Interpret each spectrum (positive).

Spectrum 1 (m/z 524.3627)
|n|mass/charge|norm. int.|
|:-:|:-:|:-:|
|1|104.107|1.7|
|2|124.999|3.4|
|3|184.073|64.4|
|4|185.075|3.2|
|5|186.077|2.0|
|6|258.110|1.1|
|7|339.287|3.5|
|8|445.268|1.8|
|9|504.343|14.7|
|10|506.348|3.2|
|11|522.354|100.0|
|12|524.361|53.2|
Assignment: The ion is C26H53NO7P+. Class: Glycerophospholipids. What was isolated is the M+2 isotope of that ion. Confidence 0.93. Retention time: 1.8 min.

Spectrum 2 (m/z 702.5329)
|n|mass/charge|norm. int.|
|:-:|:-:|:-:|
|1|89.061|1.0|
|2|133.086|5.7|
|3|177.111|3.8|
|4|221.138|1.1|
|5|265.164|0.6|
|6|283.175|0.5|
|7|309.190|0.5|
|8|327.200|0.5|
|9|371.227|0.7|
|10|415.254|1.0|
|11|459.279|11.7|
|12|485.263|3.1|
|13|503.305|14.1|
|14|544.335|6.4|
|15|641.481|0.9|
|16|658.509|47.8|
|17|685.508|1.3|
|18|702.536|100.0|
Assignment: Candidate ion formulas, none certain: C39H76NO7S+, score 0.10. Retention time: 1.9 min.

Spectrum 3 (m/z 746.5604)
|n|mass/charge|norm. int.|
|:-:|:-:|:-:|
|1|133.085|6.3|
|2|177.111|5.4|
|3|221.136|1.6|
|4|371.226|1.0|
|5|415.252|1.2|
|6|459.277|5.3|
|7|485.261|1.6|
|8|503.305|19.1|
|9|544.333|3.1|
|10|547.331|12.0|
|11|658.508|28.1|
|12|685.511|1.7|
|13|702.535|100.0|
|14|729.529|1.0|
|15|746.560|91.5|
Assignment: Best ion formula, uncertain: C37H80NO13+. The call may need more than this one scan. Retention time: 1.9 min.

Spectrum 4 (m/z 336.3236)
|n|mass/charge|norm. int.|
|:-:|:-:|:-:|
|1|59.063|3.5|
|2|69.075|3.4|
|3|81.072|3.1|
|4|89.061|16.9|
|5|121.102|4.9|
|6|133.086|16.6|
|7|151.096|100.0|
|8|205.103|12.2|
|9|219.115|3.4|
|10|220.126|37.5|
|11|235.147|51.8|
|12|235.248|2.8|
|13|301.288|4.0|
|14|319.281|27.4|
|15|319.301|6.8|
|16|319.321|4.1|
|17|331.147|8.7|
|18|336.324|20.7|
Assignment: Best ion formula, uncertain: C22H42NO+. This scan alone may not settle the call. Much of the strong signal is not assigned to this ion. Retention time: 1.9 min.

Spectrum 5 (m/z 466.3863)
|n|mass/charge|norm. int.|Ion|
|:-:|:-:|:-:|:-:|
|1|119.086|13.3|C9H11+|
|2|133.102|14.5|C10H13+|
|3|151.096|100.0|C6H15O4+|
|4|165.029|15.5||
|5|183.041|33.8||
|6|220.124|71.3||
|7|229.002|40.1||
|8|235.146|62.4|C18H19+|
|9|236.153|14.9||
|10|279.229|15.3||
|11|319.290|65.1||
|12|331.150|18.8||
|13|336.323|41.7|C22H42NO+|
|14|403.359|49.0|C27H47O2+ (CH5NO2 lost)|
|15|413.343|33.4|C28H45O2+ (2 H2O + NH3 lost)|
|16|431.350|41.0|C28H47O3+ (H2O + NH3 lost)|
|17|435.169|57.3||
|18|449.361|38.3|C28H49O4+ (NH3 lost)|
Assignment: Best ion formula, uncertain: C28H52NO4+. Confidence 0.59. Retention time: 1.9 min.

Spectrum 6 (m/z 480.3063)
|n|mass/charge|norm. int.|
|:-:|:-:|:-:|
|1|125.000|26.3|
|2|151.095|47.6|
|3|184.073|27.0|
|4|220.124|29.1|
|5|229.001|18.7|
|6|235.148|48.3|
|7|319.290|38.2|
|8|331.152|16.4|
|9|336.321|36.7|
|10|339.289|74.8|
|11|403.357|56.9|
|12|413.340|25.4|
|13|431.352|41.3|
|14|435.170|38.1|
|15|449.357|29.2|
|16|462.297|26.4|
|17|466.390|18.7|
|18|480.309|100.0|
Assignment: Best ion formula, uncertain: C23H47NO7P+. Retention time: 1.9 min.

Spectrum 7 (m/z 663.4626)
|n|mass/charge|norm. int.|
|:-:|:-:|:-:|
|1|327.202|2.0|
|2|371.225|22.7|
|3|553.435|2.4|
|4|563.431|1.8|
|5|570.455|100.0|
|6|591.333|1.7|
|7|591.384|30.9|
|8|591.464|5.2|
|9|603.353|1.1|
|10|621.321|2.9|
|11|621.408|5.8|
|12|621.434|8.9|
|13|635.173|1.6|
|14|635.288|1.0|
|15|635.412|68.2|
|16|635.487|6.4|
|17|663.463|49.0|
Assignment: Best ion formula, uncertain: C33H68NaO11+. This ion alone may not settle the call. Retention time: 1.9 min.

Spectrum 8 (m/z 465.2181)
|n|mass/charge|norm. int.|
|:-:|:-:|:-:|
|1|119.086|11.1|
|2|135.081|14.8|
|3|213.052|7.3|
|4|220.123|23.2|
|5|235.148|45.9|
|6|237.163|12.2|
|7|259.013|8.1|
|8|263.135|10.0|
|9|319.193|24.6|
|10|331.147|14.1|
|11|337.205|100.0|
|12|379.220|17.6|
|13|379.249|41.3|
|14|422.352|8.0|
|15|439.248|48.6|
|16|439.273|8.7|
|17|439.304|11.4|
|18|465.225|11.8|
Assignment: Losses from the precursor: C3H2O3 to 379.220. Fragments with one fitting formula: 119.086 C9H11+. Retention time: 2.0 min.

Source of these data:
Source: Homo sapiens
Study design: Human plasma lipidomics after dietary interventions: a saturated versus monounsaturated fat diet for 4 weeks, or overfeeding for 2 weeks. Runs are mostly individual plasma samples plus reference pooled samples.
Material: plasma
Data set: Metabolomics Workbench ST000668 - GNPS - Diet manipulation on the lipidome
